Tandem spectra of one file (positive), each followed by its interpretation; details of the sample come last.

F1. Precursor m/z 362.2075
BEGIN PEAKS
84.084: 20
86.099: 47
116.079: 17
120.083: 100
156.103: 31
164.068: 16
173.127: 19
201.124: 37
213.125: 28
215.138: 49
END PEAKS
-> The ion is C19H28N3O4+. A better scan would help confirm this. Elutes at 198 s.

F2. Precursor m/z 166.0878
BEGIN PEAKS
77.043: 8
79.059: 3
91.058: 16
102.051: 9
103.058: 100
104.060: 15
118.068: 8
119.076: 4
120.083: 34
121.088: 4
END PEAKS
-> Tentative composition C9H12NO2+. Some main peaks are unassigned, so the spectrum may be mixed. Elutes at 27 s.

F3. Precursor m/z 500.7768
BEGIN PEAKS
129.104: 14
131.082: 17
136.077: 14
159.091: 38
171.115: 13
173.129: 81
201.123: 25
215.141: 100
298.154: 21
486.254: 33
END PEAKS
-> Small ions: 159.091 C10H11N2+. Often a marker: 159.091 (tryptophan immonium); isomers are possible. Elutes at 216 s.

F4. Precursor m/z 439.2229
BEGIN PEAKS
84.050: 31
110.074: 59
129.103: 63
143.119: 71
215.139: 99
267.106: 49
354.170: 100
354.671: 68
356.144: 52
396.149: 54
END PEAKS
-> Small ions: 129.103 C6H13N2O+. Elutes at 170 s.

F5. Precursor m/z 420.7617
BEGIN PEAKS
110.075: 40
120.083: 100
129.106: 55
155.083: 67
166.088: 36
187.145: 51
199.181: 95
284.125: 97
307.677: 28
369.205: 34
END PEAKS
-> Unassigned. Elutes at 193 s.

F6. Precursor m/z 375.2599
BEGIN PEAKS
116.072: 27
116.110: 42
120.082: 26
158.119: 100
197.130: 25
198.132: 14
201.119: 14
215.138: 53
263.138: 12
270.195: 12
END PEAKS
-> Tentative composition C17H35N4O5+. Elutes at 198 s.

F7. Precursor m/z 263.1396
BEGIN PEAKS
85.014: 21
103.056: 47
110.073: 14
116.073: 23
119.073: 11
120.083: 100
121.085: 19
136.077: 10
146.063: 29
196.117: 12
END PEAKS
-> Tentative composition C14H19N2O3+. A better scan would help confirm this. Some main peaks are unassigned, so the spectrum may be mixed. Elutes at 177 s.

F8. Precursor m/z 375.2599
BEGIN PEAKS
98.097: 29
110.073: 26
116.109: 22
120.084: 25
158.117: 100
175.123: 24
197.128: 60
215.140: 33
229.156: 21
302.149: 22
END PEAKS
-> Small ions: 158.117 C8H16NO2+. Elutes at 196 s.

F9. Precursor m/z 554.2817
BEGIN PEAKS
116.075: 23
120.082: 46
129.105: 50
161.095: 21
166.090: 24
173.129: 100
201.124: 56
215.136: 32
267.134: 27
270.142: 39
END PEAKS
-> Tentative composition C25H40N5O9+. A better scan would help confirm this. Elutes at 204 s.

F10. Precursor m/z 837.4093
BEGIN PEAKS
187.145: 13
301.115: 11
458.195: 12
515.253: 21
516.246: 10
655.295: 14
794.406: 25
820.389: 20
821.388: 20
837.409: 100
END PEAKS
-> Losses from the precursor: HNCO to 794.406. Elutes at 198 s.

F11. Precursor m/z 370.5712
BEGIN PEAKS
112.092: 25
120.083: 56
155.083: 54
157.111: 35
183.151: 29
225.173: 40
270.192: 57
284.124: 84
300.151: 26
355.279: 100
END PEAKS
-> No annotation. Elutes at 213 s.

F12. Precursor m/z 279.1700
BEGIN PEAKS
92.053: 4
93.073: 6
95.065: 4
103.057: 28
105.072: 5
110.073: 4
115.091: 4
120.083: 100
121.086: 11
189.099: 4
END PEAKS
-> The ion is C15H23N2O3+. A better scan would help confirm this. Some main peaks are unassigned, so the spectrum may be mixed. Elutes at 202 s.

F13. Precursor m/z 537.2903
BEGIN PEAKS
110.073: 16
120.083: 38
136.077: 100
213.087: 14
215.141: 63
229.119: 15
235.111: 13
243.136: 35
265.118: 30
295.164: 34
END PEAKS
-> Tentative composition C26H41N4O8+. Elutes at 221 s.
Peak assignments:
213.087 = C9H13N2O4+
215.141 = C13H17N3+•
229.119 = C10H17N2O4+
235.111 = C17H15O+
243.136 = C14H17N3O+•
265.118 = C13H17N2O4+
295.164 = C15H23N2O4+

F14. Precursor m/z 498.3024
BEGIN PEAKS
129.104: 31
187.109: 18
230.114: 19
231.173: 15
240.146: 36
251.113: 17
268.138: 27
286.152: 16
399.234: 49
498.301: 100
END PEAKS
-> C22H40N7O6+; most likely C22H39N7O6 as [M+H]+. No structure assigned. A better scan would help confirm this. Elutes at 186 s.
Peak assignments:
187.109 = C11H13N3+•
230.114 = C10H12N7+
231.173 = C16H23O+
240.146 = C10H18N5O2+
251.113 = C11H15N4O3+
286.152 = C13H22N2O5+•
399.234 = C17H31N6O5+ (loss of C5H9NO)
498.301 = precursor
Chance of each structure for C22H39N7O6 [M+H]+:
CC(C)CC(NC(=O)C(CCCNC(=N)N)NC(=O)C1CCC(=O)N1)C(=O)NC(C(=O)O)C(C)C (in silico) 0.10
CCC(C)C(NC(=O)C(CCCNC(=N)N)NC(=O)C1CCC(=O)N1)C(=O)NC(C(=O)O)C(C)C (in silico) 0.04
other 0.86

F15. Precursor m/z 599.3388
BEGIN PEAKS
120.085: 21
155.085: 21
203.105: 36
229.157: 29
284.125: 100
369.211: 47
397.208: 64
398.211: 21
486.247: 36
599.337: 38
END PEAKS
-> C27H47N6O9+; most likely C27H46N6O9 as [M+H]+. No structure assigned. Elutes at 200 s.
Peak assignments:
155.085 = C12H11+
203.105 = C13H15O2+
229.157 = C14H19N3+•
397.208 = C18H29N4O6+
486.247 = C25H34N4O6+•
599.337 = precursor

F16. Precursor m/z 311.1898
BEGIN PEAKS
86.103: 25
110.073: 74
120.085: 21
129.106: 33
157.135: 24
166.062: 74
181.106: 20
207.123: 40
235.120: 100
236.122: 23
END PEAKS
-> Unassigned. Elutes at 188 s.

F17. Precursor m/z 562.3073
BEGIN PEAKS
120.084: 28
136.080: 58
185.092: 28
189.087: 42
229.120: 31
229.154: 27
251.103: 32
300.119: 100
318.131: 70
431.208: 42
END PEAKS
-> Not annotated. Elutes at 210 s.

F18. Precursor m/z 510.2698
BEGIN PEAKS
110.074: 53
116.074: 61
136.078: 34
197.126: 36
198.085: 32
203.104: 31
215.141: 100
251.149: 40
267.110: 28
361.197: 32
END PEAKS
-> Not annotated. Elutes at 182 s.

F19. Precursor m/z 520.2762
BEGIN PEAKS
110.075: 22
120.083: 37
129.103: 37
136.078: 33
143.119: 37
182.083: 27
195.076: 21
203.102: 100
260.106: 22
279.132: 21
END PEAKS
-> Tentative composition C25H38N5O7+. A better scan would help confirm this. Elutes at 194 s.
Peak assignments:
129.103 = C6H13N2O+
182.083 = C12H10N2+•
195.076 = C9H11N2O3+
203.102 = C8H15N2O4+
260.106 = C18H14NO+

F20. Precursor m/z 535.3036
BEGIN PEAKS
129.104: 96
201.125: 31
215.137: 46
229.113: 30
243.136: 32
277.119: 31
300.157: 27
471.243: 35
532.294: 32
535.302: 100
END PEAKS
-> No annotation. Elutes at 198 s.

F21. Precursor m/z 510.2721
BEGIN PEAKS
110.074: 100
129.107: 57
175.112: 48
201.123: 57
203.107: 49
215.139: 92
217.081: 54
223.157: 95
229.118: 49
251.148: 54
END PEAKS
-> No confident match or formula. Elutes at 184 s.

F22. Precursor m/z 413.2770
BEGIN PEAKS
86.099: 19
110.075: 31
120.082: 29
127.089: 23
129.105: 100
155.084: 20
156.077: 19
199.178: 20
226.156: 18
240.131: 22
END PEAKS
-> No confident match or formula. Elutes at 201 s.

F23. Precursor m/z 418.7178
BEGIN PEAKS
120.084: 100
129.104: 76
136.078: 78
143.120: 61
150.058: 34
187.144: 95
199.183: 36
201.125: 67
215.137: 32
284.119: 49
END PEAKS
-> No annotation. Elutes at 191 s.

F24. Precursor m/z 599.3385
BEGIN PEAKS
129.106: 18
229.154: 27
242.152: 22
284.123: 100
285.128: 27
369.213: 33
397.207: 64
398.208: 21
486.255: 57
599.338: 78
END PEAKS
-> C27H47N6O9+; most likely C27H46N6O9 as [M+H]+. No structure assigned. Elutes at 198 s.
Peak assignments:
229.154 = C11H21N2O3+
284.123 = C12H18N3O5+
397.207 = C18H29N4O6+
486.255 = C21H36N5O8+ (loss of C6H11NO)
599.338 = precursor

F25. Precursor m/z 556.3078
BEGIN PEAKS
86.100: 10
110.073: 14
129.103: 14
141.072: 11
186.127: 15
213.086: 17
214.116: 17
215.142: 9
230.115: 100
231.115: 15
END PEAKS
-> Small ions: 129.103 C6H13N2O+. Elutes at 175 s.

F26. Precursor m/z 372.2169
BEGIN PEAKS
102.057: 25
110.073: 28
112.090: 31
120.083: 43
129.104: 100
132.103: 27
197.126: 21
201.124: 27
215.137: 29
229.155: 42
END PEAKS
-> No confident match or formula. Elutes at 184 s.

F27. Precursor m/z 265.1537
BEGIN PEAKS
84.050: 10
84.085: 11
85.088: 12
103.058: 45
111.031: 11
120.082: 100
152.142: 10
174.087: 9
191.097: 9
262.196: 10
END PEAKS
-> C14H21N2O3+; most likely C14H20N2O3 as [M+H]+. No structure assigned. Elutes at 171 s.

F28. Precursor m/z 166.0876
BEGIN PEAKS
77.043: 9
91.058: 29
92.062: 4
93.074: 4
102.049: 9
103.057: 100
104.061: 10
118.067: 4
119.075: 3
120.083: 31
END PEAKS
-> Tentative composition C9H12NO2+. Some main peaks are unassigned, so the spectrum may be mixed. Elutes at 29 s.

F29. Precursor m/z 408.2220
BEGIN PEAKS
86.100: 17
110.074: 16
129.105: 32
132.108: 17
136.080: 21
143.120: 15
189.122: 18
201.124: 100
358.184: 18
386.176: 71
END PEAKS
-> No confident match or formula. Elutes at 184 s.

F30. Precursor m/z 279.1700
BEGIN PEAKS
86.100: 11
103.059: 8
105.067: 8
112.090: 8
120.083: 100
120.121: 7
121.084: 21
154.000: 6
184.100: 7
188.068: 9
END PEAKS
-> The ion is C15H23N2O3+. Some main peaks are unassigned, so the spectrum may be mixed. Elutes at 206 s.

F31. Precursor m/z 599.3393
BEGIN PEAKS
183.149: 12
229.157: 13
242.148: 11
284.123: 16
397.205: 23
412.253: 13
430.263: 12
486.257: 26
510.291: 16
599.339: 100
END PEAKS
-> C27H47N6O9+; most likely C27H46N6O9 as [M+H]+. No structure assigned. A better scan would help confirm this. Elutes at 194 s.
Peak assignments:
183.149 = C10H19N2O+
284.123 = C12H18N3O5+
430.263 = C19H36N5O6+ (loss of C8H11NO3)
510.291 = C24H40N5O7+ (loss of C3H7NO2)
599.339 = precursor

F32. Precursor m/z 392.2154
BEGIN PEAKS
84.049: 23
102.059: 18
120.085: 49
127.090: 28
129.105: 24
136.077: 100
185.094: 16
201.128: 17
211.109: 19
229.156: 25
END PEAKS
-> Tentative composition C20H30N3O5+. A better scan would help confirm this. Some main peaks are unassigned, so the spectrum may be mixed. Elutes at 198 s.

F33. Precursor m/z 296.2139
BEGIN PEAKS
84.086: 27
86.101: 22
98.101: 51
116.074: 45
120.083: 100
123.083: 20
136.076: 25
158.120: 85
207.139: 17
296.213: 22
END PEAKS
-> Not annotated. Elutes at 40 s.

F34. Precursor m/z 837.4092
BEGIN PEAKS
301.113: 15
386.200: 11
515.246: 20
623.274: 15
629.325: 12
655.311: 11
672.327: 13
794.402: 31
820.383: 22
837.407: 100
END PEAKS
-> Losses from the precursor: NH3 to 820.383, HNCO to 794.402. Elutes at 200 s.

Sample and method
Sample origin: Homo sapiens
Instrument: maXis
This injection: material: sputum; method: Bruker maXis Impact II, C18 reversed-phase LC-MS/MS; clinical group: cystic fibrosis; extract: ethyl acetate and methanol
Title: Longitudinal CF Sputum Samples
Repository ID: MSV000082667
